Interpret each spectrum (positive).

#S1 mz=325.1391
119.0857	109	C9H11+
124.0761	168	C7H10NO+
136.0759	557	C8H10NO+ loss of C7H11NO5
138.0914	107	C8H12NO+ loss of C7H9NO5
143.0855	103	C11H11+ loss of C4H10N2O6
145.1012	156	C11H13+ loss of C4H8N2O6
153.1022	306	C8H13N2O+ loss of C7H8O5
155.0704	114	C8H11O3+ loss of C7H10N2O3
157.1016	103	C12H13+ loss of C3H8N2O6
159.0809	107	C11H11O+ loss of C4H10N2O5
159.1166	118	C12H15+ loss of C3H6N2O6
161.0958	113	C11H13O+ loss of C4H8N2O5
171.1171	94	C13H15+ loss of C2H6N2O6
173.0961	209	C12H13O+ loss of C3H8N2O5
189.0917	103	C12H13O2+ loss of C3H8N2O4
190.1233	132	C12H16NO+ loss of C3H5NO5
191.1057	110
199.1120	98	C14H15O+ loss of CH6N2O5
201.0908	151	C13H13O2+ loss of C2H8N2O4
215.1055	130
218.1171	208	C13H16NO2+ loss of C2H5NO4
234.1127	171	C13H16NO3+ loss of C2H5NO3
243.1007	185
261.1191	184
262.1069	351	C14H16NO4+ loss of CH5NO2
265.1218	113
278.1384	214
279.1342	338	C14H19N2O4+ loss of CH2O2
280.1185	186	C14H18NO5+ loss of CH3NO
289.1141	217
290.1033	233	C15H16NO5+ loss of H2O + NH3
307.1276	781
307.1640	169
308.1137	296	C15H18NO6+ loss of NH3
308.1522	106
325.1385	999	C15H21N2O6+ precursor
ID: Ion formula C15H21N2O6+; adduct and structure open. RT 3.1 min.

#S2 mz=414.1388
201.0907	207	C13H13O2+
213.0917	164	C14H13O2+
215.1064	173	C14H15O2+ loss of C4H9NO8
227.1067	218	C15H15O2+ loss of C3H9NO8
241.0860	181	C15H13O3+ loss of C3H11NO7
241.1220	230	C16H17O2+ loss of C2H7NO8
243.1011	193	C15H15O3+ loss of C3H9NO7
253.1244	166
255.0998	180
259.0965	247	C15H15O4+ loss of C3H9NO6
269.1179	343	C17H17O3+ loss of CH7NO7
271.0976	193	C16H15O4+ loss of C2H9NO6
271.1330	214	C17H19O3+ loss of CH5NO7
273.1126	260	C16H17O4+ loss of C2H7NO6
287.0921	255	C16H15O5+ loss of C2H9NO5
287.1281	385	C17H19O4+ loss of CH5NO6
297.1125	241
305.1021	278	C16H17O6+ loss of C2H7NO4
305.1399	169	C17H21O5+ loss of CH3NO5
315.0864	279	C17H15O6+ loss of CH9NO4
315.1231	629
319.1187	178	C17H19O6+ loss of CH5NO4
333.0968	474	C17H17O7+ loss of CH7NO3
333.1343	579
343.1177	480
351.1074	317	C17H19O8+ loss of CH5NO2
351.1422	252
361.0911	468
361.1289	999
361.1664	179
378.1161	196
379.1021	782	C18H19O9+ loss of H2O + NH3
379.1404	963
396.1207	172
397.1125	340
397.1585	490
ID: Ion C18H24NO10+, likely [M+NH4]+ of C18H20O10; structure open. RT 3.1 min.

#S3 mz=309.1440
109.0650	70	C7H9O+
110.0602	65	C6H8NO+ loss of C9H13NO4
119.0858	52	C9H11+ loss of C6H10N2O5
124.0758	125	C7H10NO+ loss of C8H11NO4
133.1009	69	C10H13+ loss of C5H8N2O5
136.0762	58	C8H10NO+ loss of C7H11NO4
138.0916	118	C8H12NO+ loss of C7H9NO4
143.0858	58	C11H11+ loss of C4H10N2O5
147.0806	59	C10H11O+ loss of C5H10N2O4
152.0707	83	C8H10NO2+ loss of C7H11NO3
157.1013	81	C12H13+ loss of C3H8N2O5
159.1171	59	C12H15+ loss of C3H6N2O5
161.0962	54	C11H13O+ loss of C4H8N2O4
173.0961	76	C12H13O+ loss of C3H8N2O4
175.0757	52	C11H11O2+ loss of C4H10N2O3
175.1112	83	C12H15O+ loss of C3H6N2O4
189.0902	63
202.1231	59	C13H16NO+ loss of C2H5NO4
203.1055	79
204.1028	54	C12H14NO2+ loss of C3H7NO3
227.1065	67
228.1018	53	C14H14NO2+ loss of CH7NO3
245.1195	85
246.1118	119
247.1443	63	C14H19N2O2+ loss of CH2O3
249.1272	66
263.1378	149
264.1220	111
273.1198	115
274.1085	96	C15H16NO4+ loss of H2O + NH3
277.1186	73	C14H17N2O4+ loss of CH4O
291.0964	169
291.1335	517
291.1706	100
292.1191	195	C15H18NO5+ loss of NH3
309.1441	999	C15H21N2O5+ precursor
ID: Ion formula C15H21N2O5+; adduct and structure open. RT 3.2 min.

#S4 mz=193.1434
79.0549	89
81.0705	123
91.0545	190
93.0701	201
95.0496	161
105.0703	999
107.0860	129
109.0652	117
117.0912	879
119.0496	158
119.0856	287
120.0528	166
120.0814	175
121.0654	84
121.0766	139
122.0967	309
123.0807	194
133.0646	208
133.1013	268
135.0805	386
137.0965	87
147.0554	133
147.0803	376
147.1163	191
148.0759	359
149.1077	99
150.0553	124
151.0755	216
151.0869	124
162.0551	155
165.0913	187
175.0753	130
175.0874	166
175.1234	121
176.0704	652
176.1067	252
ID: By mass alone: 149.1077 C9H13N2+, 122.0967 C8H12N+, 120.0814 C8H10N+, 117.0912 C6H13O2+. Often a marker: 120.0814 (phenylalanine immonium); isomers are possible. RT 3.3 min.

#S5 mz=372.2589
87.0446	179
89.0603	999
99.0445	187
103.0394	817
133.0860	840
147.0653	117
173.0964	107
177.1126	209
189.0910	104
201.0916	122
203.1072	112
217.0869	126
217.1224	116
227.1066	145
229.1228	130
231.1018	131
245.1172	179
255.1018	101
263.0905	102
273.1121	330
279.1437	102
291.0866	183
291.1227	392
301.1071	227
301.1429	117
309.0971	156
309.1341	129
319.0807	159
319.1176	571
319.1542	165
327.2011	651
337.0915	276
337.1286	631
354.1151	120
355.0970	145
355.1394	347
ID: Ion C16H38NO8+, likely [M+NH4]+ of C16H34O8; structure open. Much of the strong signal is not assigned to this ion. RT 3.2 min.

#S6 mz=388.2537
87.0445	63	C4H7O2+
89.0603	999	C4H9O2+
99.0446	129	C5H7O2+
133.0860	661	C6H13O3+
177.1123	180	C8H17O4+
189.0910	60	C12H13O2+ loss of C4H25NO7
201.0914	50	C13H13O2+ loss of C3H25NO7
215.1065	65
217.1220	49
219.1018	46
243.1018	83
245.1177	63
247.0963	59
261.1123	108
268.9786	63
270.9581	48
271.0966	80
271.1330	44
279.1228	42
289.1070	171
289.1429	62
293.1022	48
307.0808	66
307.1176	198
307.1534	49
317.1017	108
317.1385	78
325.1283	97
335.0746	54
335.1123	265
335.1493	104
353.0851	78
353.1230	287
353.1599	66
371.1344	100
371.2272	258	C16H35O9+ loss of NH3
ID: [M+NH4]+ of C16H34O9; best candidate, uncertain: Octaethylene glycol, OCCOCCOCCOCCOCCOCCOCCOCCO. Likely class: Organooxygen compounds. RT 3.2 min.
Ranked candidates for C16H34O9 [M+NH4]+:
- 60% Octaethylene glycol, OCCOCCOCCOCCOCCOCCOCCOCCO
- 40% other

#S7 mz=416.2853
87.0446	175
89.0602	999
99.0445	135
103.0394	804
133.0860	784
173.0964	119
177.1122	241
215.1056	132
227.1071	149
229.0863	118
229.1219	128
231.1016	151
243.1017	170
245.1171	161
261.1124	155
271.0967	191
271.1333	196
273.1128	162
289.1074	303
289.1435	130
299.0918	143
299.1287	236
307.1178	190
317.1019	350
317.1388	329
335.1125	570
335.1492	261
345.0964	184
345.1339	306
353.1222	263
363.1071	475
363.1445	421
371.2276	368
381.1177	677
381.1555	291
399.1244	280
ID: Ion C18H42NO9+, likely [M+NH4]+ of C18H38O9; structure open. Much of the strong signal is not assigned to this ion. RT 3.6 min.

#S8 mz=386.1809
87.0447	169	C4H7O2+
99.0446	593	C5H7O2+
171.1169	175	C13H15+
187.1119	167	C13H15O+ loss of C5H13NO7
201.0913	158	C13H13O2+ loss of C5H15NO6
203.1064	155	C13H15O2+ loss of C5H13NO6
215.1073	207
217.1227	180	C14H17O2+ loss of C4H11NO6
227.1071	209	C15H15O2+ loss of C3H13NO6
231.1018	244
241.0858	163	C15H13O3+ loss of C3H15NO5
241.1220	220	C16H17O2+ loss of C2H11NO6
243.1017	158	C15H15O3+ loss of C3H13NO5
245.0804	157
245.1171	184	C15H17O3+ loss of C3H11NO5
259.0969	269	C15H15O4+ loss of C3H13NO4
259.1328	229	C16H19O3+ loss of C2H9NO5
261.1124	198	C15H17O4+ loss of C3H11NO4
269.1180	215	C17H17O3+ loss of CH11NO5
273.1127	150	C16H17O4+ loss of C2H11NO4
277.1076	229	C15H17O5+ loss of C3H11NO3
287.0918	264	C16H15O5+ loss of C2H13NO3
287.1279	530	C17H19O4+ loss of CH9NO4
291.1232	164	C16H19O5+ loss of C2H9NO3
305.1024	542	C16H17O6+ loss of C2H11NO2
305.1385	522	C17H21O5+ loss of CH7NO3
315.1227	433	C18H19O5+ loss of H9NO3
323.1127	435	C16H19O7+ loss of C2H9NO
323.1494	247	C17H23O6+ loss of CH5NO2
333.0967	550
333.1338	779	C18H21O6+ loss of 2 H2O + NH3
351.1073	999
351.1443	845	C18H23O7+ loss of H2O + NH3
368.1310	160
369.1177	513
369.1552	344	C18H25O8+ loss of NH3
ID: Ion C18H28NO8+, likely [M+NH4]+ of C18H24O8; structure open. RT 3.5 min.

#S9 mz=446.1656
121.0652	183	C8H9O+
187.1119	184	C13H15O+
189.0913	192	C12H13O2+
215.1066	222	C14H15O2+
217.0862	208	C13H13O3+
231.1020	215	C14H15O3+
247.0969	192	C14H15O4+ loss of C5H13NO7
255.1021	211	C16H15O3+ loss of C3H13NO8
257.1184	290	C16H17O3+ loss of C3H11NO8
259.0964	220
273.1128	254	C16H17O4+ loss of C3H11NO7
277.1069	190	C15H17O5+ loss of C4H11NO6
283.0967	231	C17H15O4+ loss of C2H13NO7
285.1122	241	C17H17O4+ loss of C2H11NO7
301.1070	391	C17H17O5+ loss of C2H11NO6
303.1228	306	C17H19O5+ loss of C2H9NO6
305.1023	351	C16H17O6+ loss of C3H11NO5
319.1174	363	C17H19O6+ loss of C2H9NO5
329.1019	391	C18H17O6+ loss of CH11NO5
329.1387	276
331.1182	198	C18H19O6+ loss of CH9NO5
333.0967	180	C17H17O7+ loss of C2H11NO4
337.1274	199
347.1124	717	C18H19O7+ loss of CH9NO4
347.1501	353
351.1084	255	C17H19O8+ loss of C2H9NO3
357.1327	239
365.1230	859	C18H21O8+ loss of CH7NO3
375.1040	483
375.1490	396
383.1359	359
393.1156	999
393.1574	341
411.0865	183
411.1297	846	C19H23O10+ loss of H2O + NH3
429.1399	247	C19H25O11+ loss of NH3
ID: Ion C19H28NO11+, likely [M+NH4]+ of C19H24O11; structure open. RT 3.2 min.

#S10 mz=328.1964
87.0446	67	C4H7O2+
89.0603	999	C4H9O2+
99.0445	31
103.0393	43	C4H7O3+
103.0757	53	C5H11O2+
117.0549	854	C5H9O3+
133.0861	645	C6H13O3+ loss of C7H17NO5
161.0809	71	C7H13O4+ loss of C6H17NO4
161.0962	30
173.0966	31
177.1122	169	C8H17O4+ loss of C5H13NO4
195.1225	43	C8H19O5+ loss of C5H11NO3
201.0906	36
203.1065	39
205.1064	33
219.1020	36
229.0868	30
229.1217	52
247.0968	66
247.1326	71
264.1233	41
265.1071	70
275.0911	52
275.1272	89
283.1751	398	C12H27O7+ loss of CH3NO
292.1194	45
293.1018	111
293.1382	105
310.1242	88
311.1158	87
311.1743	144
ID: [M+NH4]+ of C13H26O8; a weak lead is COC(=O)COCCOCCOCCOCCOCCO or something close to it. RT 3.6 min.
Ranked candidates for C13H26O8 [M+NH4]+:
- 24% COC(=O)COCCOCCOCCOCCOCCO
- 76% other

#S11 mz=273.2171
125.0964	41	C8H13O+ loss of C6H16N2O2
189.1122	54
210.1487	72	C12H20NO2+ loss of C2H9NO
228.1595	999	C12H22NO3+ loss of C2H7N
255.1129	32
273.2180	567	C14H29N2O3+ precursor
ID: Ion C14H29N2O3+, likely [M+H]+ of C14H28N2O3; structure open. Likely class: Fatty Acyls. RT 3.5 min.
Ranked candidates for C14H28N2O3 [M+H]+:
- 46% 9-[3-(dimethylamino)propylamino]-9-oxononanoic acid, CN(C)CCCNC(=O)CCCCCCCC(=O)O
- 54% other

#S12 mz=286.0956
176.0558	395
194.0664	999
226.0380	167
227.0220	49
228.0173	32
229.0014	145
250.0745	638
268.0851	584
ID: Mass differences fit H2O to 268.0851, 2 H2O to 250.0745. Ranked ion formulas (unconfirmed): C9H20NO7S+ (score 0.88, explains 78%). The first would be C9H19NO7S as [M+H]+. Under C9H20NO7S+: peaks explained: 268.0851 C9H18NO6S+, 250.0745 C9H16NO5S+, 227.0220 C6H11O7S+, 226.0380 C6H12NO6S+, 194.0664 C6H12NO6+, 176.0558 C6H10NO5+. RT 3.3 min.

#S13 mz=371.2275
86.0606	160
87.0446	43	C4H7O2+
89.0603	999	C4H9O2+
133.0860	546	C6H13O3+
177.1125	121	C8H17O4+ loss of C8H18O5
194.0667	31
201.0905	35
215.1074	42
243.1017	34
247.0969	31
261.1103	80
271.0984	32
289.1082	61
289.1434	37
290.1080	37
307.1182	50
308.1180	31
317.1027	30
318.1024	30
335.1104	47
336.1139	76
336.1509	33
353.1276	63
354.1196	77
354.1658	34
ID: [M+H]+ of C16H34O9; best candidate, uncertain: Octaethylene glycol, OCCOCCOCCOCCOCCOCCOCCOCCO. RT 3.5 min.
Ranked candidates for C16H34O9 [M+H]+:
- 64% Octaethylene glycol, OCCOCCOCCOCCOCCOCCOCCOCCO
- 36% other

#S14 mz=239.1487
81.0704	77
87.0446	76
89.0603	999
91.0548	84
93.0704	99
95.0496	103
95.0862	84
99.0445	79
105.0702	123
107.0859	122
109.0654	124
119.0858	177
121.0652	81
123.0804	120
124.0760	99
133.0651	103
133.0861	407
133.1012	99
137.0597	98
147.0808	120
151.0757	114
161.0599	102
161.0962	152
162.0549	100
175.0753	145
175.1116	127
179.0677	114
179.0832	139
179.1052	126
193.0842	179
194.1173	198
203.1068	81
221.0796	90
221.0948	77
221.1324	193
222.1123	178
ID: Ranked ion formulas (unconfirmed): C10H23O6+ (score 0.57, explains 49%). The first would be C10H22O6 as [M+H]+. Under C10H23O6+: peaks explained: 151.0757 C9H11O2+, 137.0597 C8H9O2+, 133.0861 C6H13O3+, 123.0804 C8H11O+, 121.0652 C8H9O+, 119.0858 C9H11+, 109.0654 C7H9O+, 107.0859 C8H11+, 105.0702 C8H9+, 99.0445 C5H7O2+, 95.0862 C7H11+, 95.0496 C6H7O+, 93.0704 C7H9+, 91.0548 C7H7+, 89.0603 C4H9O2+, 87.0446 C4H7O2+, 81.0704 C6H9+. RT 3.3 min.

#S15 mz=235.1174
83.0497	160	C5H7O+ loss of C5H12O5
89.0603	69	C4H9O2+ loss of C6H10O4
101.0601	360	C5H9O2+ loss of C5H10O4
107.0707	43	C4H11O3+ loss of C6H8O3
111.0444	555	C6H7O2+ loss of C4H12O4
129.0547	292	C6H9O3+ loss of C4H10O3
143.0704	41	C7H11O3+ loss of C3H8O3
147.0652	80	C6H11O4+ loss of C4H8O2
155.0703	585	C8H11O3+ loss of C2H8O3
173.0809	999	C8H13O4+ loss of C2H6O2
199.0964	72	C10H15O4+ loss of 2 H2O
203.1180	134
217.1072	549	C10H17O5+ loss of H2O
217.1321	38
ID: [M+H]+ of C10H18O6; best candidate, uncertain: 6-[2-(2-hydroxyethoxy)ethoxy]-6-oxohexanoic acid, O=C(O)CCCCC(=O)OCCOCCO. RT 3.3 min.
Ranked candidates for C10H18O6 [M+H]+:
- 53% 6-[2-(2-hydroxyethoxy)ethoxy]-6-oxohexanoic acid, O=C(O)CCCCC(=O)OCCOCCO
- 18% bis(2-hydroxyethyl) hexanedioate, O=C(CCCCC(=O)OCCO)OCCO
- 29% other

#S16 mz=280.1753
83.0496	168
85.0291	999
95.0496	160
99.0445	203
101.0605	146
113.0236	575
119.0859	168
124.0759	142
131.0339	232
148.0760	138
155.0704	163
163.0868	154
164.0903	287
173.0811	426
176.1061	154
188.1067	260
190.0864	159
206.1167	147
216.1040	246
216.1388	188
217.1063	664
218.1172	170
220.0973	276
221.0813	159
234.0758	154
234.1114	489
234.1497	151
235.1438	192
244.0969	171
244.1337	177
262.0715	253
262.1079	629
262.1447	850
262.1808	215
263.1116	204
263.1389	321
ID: Tentative composition C12H26NO6+. This ion alone may not settle the call. RT 3.5 min.

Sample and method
Source given for the study: environmental samples
Acquired on: Q Exactive
Sample metadata: depth (m): 10; method: C18 reverse phase, Q Exactive; extract: solid phase extraction (PPL), methanol elution; setting: nearshore; material: seawater dissolved organic matter
Title: DOM samples from Aruba 2019
Accession: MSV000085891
